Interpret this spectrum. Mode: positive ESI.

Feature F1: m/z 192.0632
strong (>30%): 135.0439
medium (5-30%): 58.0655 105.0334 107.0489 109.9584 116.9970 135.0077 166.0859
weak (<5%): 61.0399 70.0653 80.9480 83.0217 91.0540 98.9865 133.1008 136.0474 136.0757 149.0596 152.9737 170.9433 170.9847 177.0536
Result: Fragments with one fitting formula: 107.0489 C7H7O+, 58.0655 C3H8N+. Eluted at 16 s.

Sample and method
MS platform: Q Exactive
Preparation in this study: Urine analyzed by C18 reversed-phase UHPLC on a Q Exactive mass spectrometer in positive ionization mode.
Method: C18 RP-UHPLC positive mode, Q Exactive
Run type: standard
Material: standard mix
Dataset: SEED Grants - - Urine
Keywords: GNPS, Urine, SEED Grants, Metabolomics
Accession: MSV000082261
